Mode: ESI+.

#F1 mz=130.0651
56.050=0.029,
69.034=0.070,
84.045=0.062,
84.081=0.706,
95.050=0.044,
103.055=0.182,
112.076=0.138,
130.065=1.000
Tentative composition C9H8N+. The call may need more than this one scan. CE 27.5.

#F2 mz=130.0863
56.050=0.046 C3H6N+,
84.081=1.000 C5H10N+,
130.086=0.080 C6H12NO2+ precursor
Tentatively Pipecolic acid, O=C(O)C1CCCCN1 (C6H11NO2, [M+H]+). Class: Carboxylic acids and derivatives. CE 27.5.
Ranked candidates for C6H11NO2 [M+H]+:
Pipecolic acid, O=C(O)C1CCCCN1, p=0.52
not listed, p=0.48

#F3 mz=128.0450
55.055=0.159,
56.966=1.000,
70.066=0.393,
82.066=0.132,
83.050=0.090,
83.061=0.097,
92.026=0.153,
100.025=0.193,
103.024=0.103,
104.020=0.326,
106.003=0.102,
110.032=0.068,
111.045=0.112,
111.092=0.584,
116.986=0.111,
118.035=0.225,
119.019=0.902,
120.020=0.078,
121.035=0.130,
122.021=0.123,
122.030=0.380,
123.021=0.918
No confident match or formula. CE 27.5.

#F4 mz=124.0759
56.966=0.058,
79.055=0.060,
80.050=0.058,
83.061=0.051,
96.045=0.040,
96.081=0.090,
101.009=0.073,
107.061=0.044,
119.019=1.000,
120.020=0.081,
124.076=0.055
The ion is C7H10NO+. Much of the strong signal is not assigned to this ion. CE 27.5.

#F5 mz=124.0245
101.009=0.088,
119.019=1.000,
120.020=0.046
Reads as magnesium adduct ion (MgC4H6NO2+). CE 27.5.

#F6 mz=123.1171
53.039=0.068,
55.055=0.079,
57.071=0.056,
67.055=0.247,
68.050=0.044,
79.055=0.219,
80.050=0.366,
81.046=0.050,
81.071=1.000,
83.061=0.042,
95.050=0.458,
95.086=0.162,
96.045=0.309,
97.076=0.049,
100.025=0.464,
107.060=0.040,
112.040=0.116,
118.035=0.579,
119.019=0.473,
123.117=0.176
Tentative composition C9H15+. The call may need more than this one scan. Much of the strong signal is not assigned to this ion. CE 27.5.

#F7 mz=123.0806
53.039=0.075 C4H5+,
55.055=0.268 C4H7+,
65.040=0.050 C5H5+,
67.055=1.000 C5H7+,
79.055=0.210 C6H7+,
80.050=0.074,
81.071=0.566 C6H9+,
93.070=0.175 C7H9+,
95.050=0.238 C6H7O+,
95.086=0.850 C7H11+,
105.070=0.092 C8H9+,
107.049=0.049 C7H7O+,
108.057=0.290 C7H8O+•,
123.081=0.432 C8H11O+ precursor
Ion C8H11O+, likely [M+H]+ of C8H10O; structure open. CE 27.5.

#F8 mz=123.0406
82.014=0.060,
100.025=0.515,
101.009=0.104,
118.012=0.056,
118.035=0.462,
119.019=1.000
Reads as magnesium adduct ion (MgC4H7N2O+). CE 27.5.

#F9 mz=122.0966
79.055=0.089 C6H7+,
81.045=0.046,
82.053=0.064,
95.050=0.101,
95.061=0.070,
103.055=0.054,
105.070=1.000 C8H9+,
106.074=0.042,
122.097=0.043 C8H12N+ precursor
Tentative composition C8H12N+. The call may need more than this one scan. CE 27.5.

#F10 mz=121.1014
53.039=0.177 C4H5+,
54.035=0.121,
55.055=0.040 C4H7+,
65.039=0.222 C5H5+,
67.055=0.055 C5H7+,
79.055=0.524 C6H7+,
81.045=0.217,
82.053=0.151,
91.055=0.480 C7H7+,
93.070=0.522 C7H9+,
95.050=0.419,
95.061=0.115,
103.055=0.464,
105.045=0.091,
105.070=1.000 C8H9+,
106.079=0.065,
107.049=0.081,
107.073=0.379,
111.045=0.054,
119.086=0.112,
121.101=0.332 C9H13+ precursor
Tentative composition C9H13+. The call may need more than this one scan. CE 27.5.

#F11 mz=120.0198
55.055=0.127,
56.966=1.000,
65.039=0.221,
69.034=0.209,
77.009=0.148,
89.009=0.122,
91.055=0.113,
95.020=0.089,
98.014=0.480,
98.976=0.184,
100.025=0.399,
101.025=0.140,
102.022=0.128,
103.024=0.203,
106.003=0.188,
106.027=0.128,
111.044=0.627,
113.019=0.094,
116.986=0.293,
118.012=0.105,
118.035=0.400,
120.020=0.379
Not annotated. CE 27.5.

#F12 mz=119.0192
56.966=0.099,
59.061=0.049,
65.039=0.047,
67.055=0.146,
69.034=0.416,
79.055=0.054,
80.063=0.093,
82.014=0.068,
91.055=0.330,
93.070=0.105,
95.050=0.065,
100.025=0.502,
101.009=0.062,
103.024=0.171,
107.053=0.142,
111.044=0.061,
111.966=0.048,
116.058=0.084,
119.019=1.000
Neutral losses: H2O to 101.009. CE 27.5.

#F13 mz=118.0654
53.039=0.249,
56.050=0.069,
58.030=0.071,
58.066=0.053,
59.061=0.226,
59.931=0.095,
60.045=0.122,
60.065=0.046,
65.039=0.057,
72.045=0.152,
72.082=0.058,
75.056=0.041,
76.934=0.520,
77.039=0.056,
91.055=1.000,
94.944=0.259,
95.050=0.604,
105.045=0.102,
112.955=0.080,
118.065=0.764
The ion is C8H8N+. CE 27.5.

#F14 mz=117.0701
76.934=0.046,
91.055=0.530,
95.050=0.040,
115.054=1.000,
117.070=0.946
The ion is C9H9+. CE 27.5.

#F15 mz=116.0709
70.066=1.000 C4H8N+ pyrrolinium (proline/pyrrolidine immonium),
74.938=0.060,
116.071=0.072 C5H10NO2+ precursor
[M+H]+ of C5H9NO2, probably Proline, O=C(O)C1CCCN1. Class: Carboxylic acids and derivatives. CE 27.5.
Ranked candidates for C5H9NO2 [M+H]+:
Proline, O=C(O)C1CCCN1, p=0.77
not listed, p=0.23

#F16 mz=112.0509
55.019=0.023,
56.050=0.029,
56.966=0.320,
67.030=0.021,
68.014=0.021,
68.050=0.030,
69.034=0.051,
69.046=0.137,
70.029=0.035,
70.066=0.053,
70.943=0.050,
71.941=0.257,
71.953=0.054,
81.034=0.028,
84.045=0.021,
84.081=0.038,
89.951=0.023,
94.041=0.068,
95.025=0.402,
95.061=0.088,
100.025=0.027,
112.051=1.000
Ion C4H6N3O+, likely [M+H]+ of C4H5N3O; structure open. CE 27.5.

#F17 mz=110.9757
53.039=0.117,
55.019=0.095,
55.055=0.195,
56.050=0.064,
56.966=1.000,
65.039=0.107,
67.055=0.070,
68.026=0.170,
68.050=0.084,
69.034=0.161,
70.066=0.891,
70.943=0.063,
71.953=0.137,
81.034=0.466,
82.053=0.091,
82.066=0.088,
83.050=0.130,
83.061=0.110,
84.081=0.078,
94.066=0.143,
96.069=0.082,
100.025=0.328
No confident match or formula. CE 27.5.

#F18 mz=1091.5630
81.071=0.226 C6H9+,
85.029=0.739 C4H5O2+,
93.070=0.190 C7H9+,
95.086=0.453 C7H11+,
97.029=0.209 C5H5O2+,
105.070=0.199 C8H9+,
107.086=0.317 C8H11+,
109.101=0.312 C8H13+,
119.086=0.277 C9H11+,
121.101=0.267 C9H13+,
129.055=0.202 C6H9O3+,
133.101=0.262 C10H13+,
135.117=0.200 C10H15+,
141.018=0.493 C6H5O4+,
145.101=0.202 C11H13+,
147.117=0.206 C11H15+,
149.132=0.229 C11H17+,
159.117=0.238 C12H15+,
201.164=0.231 C15H21+,
421.346=0.966 C30H45O+,
439.357=1.000 C30H47O2+,
457.367=0.269 C30H49O3+
[M+H]+ of C53H86O23; a weak lead is Kudzusaponin SA3, CC1OC(OC2C(OC3C(OC4CCC5(C)C(CCC6(C)C5CC=C5C7CC(C)(C)C(O)C(OC8OCC(O)C(O)C8O)C7(C)CCC56C)C4(C)CO)OC(C(=O)O)C(O)C3O)OC(CO)C(O)C2O)C(O)C(O)C1O or something close to it. Class: Prenol lipids. CE 27.5.
Ranked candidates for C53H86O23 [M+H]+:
Kudzusaponin SA3, CC1OC(OC2C(OC3C(OC4CCC5(C)C(CCC6(C)C5CC=C5C7CC(C)(C)C(O)C(OC8OCC(O)C(O)C8O)C7(C)CCC56C)C4(C)CO)OC(C(=O)O)C(O)C3O)OC(CO)C(O)C2O)C(O)C(O)C1O, p=0.11
CC1OC(OC2C(OC3C(OC4CCC5(C)C(CCC6(C)C5CC=C5C7CC(C)(CO)CC(O)C7(C)CCC56C)C4(C)CO)OC(C(=O)O)C(O)C3O)OC(CO)C(O)C2OC2OCC(O)C(O)C2O)C(O)C(O)C1O, p=0.04
not listed, p=0.85

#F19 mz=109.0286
53.039=0.704 C4H5+,
55.019=0.040 C3H3O+,
55.055=0.076,
65.039=0.055 C5H5+,
67.055=0.505,
68.050=0.104,
69.045=0.041,
79.055=0.098,
81.034=1.000 C5H5O+,
81.071=0.191,
82.066=0.079,
109.029=0.282 C6H5O2+ precursor
Tentative composition C6H5O2+. CE 27.5.

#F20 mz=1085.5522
81.071=0.179 C6H9+,
85.029=0.454 C4H5O2+,
95.086=0.380 C7H11+,
101.024=0.212 C4H5O3+,
105.070=0.187 C8H9+,
107.086=0.257 C8H11+,
109.102=0.266 C8H13+,
119.086=0.204 C9H11+,
121.101=0.217 C9H13+,
127.039=0.534 C6H7O3+,
133.101=0.229 C10H13+,
141.018=0.346 C6H5O4+,
145.050=0.639 C6H9O4+,
147.117=0.166 C11H15+,
161.133=0.165 C12H17+,
175.148=0.140 C13H19+,
177.164=0.140 C13H21+,
201.164=0.209 C15H21+,
203.180=0.196 C15H23+,
217.195=0.205 C16H25+,
405.352=0.273 C30H45+,
423.362=1.000 C30H47O+
Ion C54H85O22+, likely [M+H]+ of C54H84O22; structure open. CE 27.5.
Ranked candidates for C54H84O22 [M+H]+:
CC1=C(O)C(=O)CC(OC2CC(C)(C)CC3C4=CCC5C6(C)CCC(OC7OC(C(=O)O)C(O)C(O)C7OC7OC(CO)C(O)C(O)C7OC7OC(CO)C(O)C(O)C7O)C(C)(CO)C6CCC5(C)C4(C)CCC23C)O1, p=0.23
CC1=C(O)C(=O)CC(OC23CCC(C)(C)CC2C2=CCC4C5(C)CCC(OC6OC(C(=O)O)C(O)C(O)C6OC6OC(CO)C(O)C(O)C6OC6OC(CO)C(O)C(O)C6O)C(C)(CO)C5CCC4(C)C2(C)CC3C)O1, p=0.03
not listed, p=0.74

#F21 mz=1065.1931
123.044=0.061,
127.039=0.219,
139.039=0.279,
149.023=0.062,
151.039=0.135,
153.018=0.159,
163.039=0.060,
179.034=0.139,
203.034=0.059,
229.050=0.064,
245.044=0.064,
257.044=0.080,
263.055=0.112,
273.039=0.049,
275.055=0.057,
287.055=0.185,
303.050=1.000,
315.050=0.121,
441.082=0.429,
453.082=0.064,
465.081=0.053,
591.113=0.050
Fragments with one fitting formula: 139.039 C7H7O3+, 127.039 C6H7O3+, 123.044 C7H7O2+. CE 27.5.

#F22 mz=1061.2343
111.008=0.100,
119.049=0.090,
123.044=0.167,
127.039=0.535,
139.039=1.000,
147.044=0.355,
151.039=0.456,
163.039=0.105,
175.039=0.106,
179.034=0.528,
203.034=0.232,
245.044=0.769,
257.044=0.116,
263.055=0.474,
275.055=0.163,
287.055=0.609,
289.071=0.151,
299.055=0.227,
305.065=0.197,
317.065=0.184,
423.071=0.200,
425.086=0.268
Fragments with one fitting formula: 139.039 C7H7O3+, 127.039 C6H7O3+, 123.044 C7H7O2+, 111.008 C5H3O3+. CE 27.5.

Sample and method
Source given for the study: Indigofera bungeana
Acquired on: Q Exactive
Project: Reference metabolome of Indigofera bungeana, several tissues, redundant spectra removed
